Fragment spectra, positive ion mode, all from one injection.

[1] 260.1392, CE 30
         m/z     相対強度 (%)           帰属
      58.065            2     C3H8N+
      88.076            2   C4H10NO+
      92.070            1
      99.092            2   C5H11N2+
     102.037            1
     145.032            2
     162.058           18
     200.118            2 C12H14N3+ loss of C2H4O2
     212.237            6
     225.102            1
     226.097            7 C13H12N3O+ loss of CH6O
     227.105           22 C13H13N3O+•
     229.120            2
     229.123            5
     229.126            5
     229.130            7
     229.134            6
     229.138            4
     229.140            2
     230.129            5 C13H16N3O+ loss of CH2O
     242.129           36 C14H16N3O+ loss of H2O
     260.139          100 C14H18N3O2+ (precursor)
Which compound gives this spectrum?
C14H18N3O2+; most likely C14H17N3O2 as [M+H]+. No structure assigned. Confidence 0.81.

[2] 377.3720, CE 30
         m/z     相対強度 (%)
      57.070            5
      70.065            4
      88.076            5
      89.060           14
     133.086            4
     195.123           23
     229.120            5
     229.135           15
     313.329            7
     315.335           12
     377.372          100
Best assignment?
By mass alone: 133.086 C6H13O3+, 89.060 C4H9O2+, 88.076 C4H10NO+, 70.065 C4H8N+, 57.070 C4H9+.

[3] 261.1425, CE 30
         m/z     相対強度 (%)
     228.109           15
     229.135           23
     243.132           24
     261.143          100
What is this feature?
Best ion formula, uncertain: C14H18N3O2+. The selected precursor is its M+1 isotope peak.

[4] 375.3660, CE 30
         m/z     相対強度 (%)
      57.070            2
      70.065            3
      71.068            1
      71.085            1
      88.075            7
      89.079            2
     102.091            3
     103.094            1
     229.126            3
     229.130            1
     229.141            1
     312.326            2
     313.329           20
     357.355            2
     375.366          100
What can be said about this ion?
Ion formula C22H48NO3+; adduct and structure open. The selected precursor is its M+1 isotope peak.

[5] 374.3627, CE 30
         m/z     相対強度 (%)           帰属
      57.070            3      C4H9+
      70.065            4     C4H8N+
      71.085            1     C5H11+
      85.101            1
      88.076            9   C4H10NO+
     102.091            4   C5H12NO+
     229.121            1
     229.123            1
     229.126            2
     229.130            2
     229.133            2
     229.136            1
     229.138            1
     312.326           21 C20H42NO+ loss of C2H6O2
     326.342            1
     356.352            2 C22H46NO2+ loss of H2O
     374.363          100 C22H48NO3+ (precursor)
What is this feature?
Tentatively 2-[hexadecyl-[2-(2-hydroxyethoxy)ethyl]amino]ethanol, CCCCCCCCCCCCCCCCN(CCO)CCOCCO or a related isomer (C22H47NO3, [M+H]+). Confidence 0.60.
Candidates for C22H47NO3 [M+H]+, with the chance of each: 2-[hexadecyl-[2-(2-hydroxyethoxy)ethyl]amino]ethanol, CCCCCCCCCCCCCCCCN(CCO)CCOCCO: 0.60; other: 0.40

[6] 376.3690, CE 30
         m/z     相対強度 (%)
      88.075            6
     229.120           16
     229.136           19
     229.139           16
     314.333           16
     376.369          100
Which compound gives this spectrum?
Ion formula C22H48NO3+; adduct and structure open. The selected precursor is its M+2 isotope peak.

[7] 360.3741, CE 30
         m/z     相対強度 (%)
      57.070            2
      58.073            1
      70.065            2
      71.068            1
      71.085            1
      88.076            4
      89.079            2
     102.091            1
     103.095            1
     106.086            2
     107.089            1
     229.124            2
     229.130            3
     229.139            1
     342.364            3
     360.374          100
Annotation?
Best ion formula, uncertain: C22H48NO2+. The selected precursor is its M+2 isotope peak.

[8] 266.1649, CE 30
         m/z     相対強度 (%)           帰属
     144.081          100   C10H10N+
     229.124            8
     229.127           15
     229.130            3
     229.137            3
     229.140            3
     266.165           21 C17H20N3+ (precursor)
Identity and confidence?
C17H20N3+; most likely C17H19N3 as [M+H]+. No structure assigned. Confidence 0.89.
Candidates for C17H19N3 [M+H]+, with the chance of each: N-[(1-methylindol-3-yl)methyl]-2-pyridin-2-ylethanamine, Cn1cc(CNCCc2ccccn2)c2ccccc21: 0.07; N-[(1-methylindol-3-yl)methyl]-2-pyridin-3-ylethanamine, Cn1cc(CNCCc2cccnc2)c2ccccc21: 0.04; N-[(1-methylindol-3-yl)methyl]-2-pyridin-4-ylethanamine, Cn1cc(CNCCc2ccncc2)c2ccccc21: 0.03; other: 0.86

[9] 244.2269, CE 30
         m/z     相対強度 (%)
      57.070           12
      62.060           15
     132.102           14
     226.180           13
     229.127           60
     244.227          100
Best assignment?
C14H30NO2+; most likely C14H29NO2 as [M+H]+. No structure assigned.

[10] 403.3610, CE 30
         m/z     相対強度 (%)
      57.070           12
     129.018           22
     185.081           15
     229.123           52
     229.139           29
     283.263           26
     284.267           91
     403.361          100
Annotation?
Ion formula C23H48NO4+; adduct and structure open. The selected precursor is its M+1 isotope peak.

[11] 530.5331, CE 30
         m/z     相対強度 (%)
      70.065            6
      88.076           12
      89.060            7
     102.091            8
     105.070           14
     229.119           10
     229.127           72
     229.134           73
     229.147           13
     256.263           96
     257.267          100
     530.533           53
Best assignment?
By mass alone: 105.070 C8H9+, 102.091 C5H12NO+, 89.060 C4H9O2+, 88.076 C4H10NO+, 70.065 C4H8N+.

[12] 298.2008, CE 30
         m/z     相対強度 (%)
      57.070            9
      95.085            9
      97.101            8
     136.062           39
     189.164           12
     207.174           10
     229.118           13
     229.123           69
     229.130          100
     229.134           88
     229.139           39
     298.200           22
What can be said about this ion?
By mass alone: 136.062 C5H6N5+, 97.101 C7H13+, 95.085 C7H11+, 57.070 C4H9+.

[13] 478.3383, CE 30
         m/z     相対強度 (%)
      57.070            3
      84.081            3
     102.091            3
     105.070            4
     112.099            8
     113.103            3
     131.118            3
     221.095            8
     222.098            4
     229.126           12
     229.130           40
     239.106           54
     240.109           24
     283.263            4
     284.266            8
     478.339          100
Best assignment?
C24H49N2O5S+; most likely C24H48N2O5S as [M+H]+. No structure assigned. Class: Diazinanes. The selected precursor is its M+1 isotope peak. Confidence 0.88.

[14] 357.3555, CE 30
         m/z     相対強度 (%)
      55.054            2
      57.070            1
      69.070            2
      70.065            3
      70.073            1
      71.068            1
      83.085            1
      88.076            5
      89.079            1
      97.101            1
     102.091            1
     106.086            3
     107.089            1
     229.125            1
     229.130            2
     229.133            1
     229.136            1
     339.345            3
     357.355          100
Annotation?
Tentatively n-oleyldiethanolamine, CCCCCCCCC=CCCCCCCCCN(CCO)CCO or a related isomer (C22H45NO2, [M+H]+). The selected precursor is its M+1 isotope peak. Confidence 0.67.

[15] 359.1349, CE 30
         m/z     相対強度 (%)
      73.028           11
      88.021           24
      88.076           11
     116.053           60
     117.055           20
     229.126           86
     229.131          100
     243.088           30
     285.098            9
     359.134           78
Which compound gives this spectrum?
By mass alone: 88.076 C4H10NO+, 73.028 C3H5O2+.
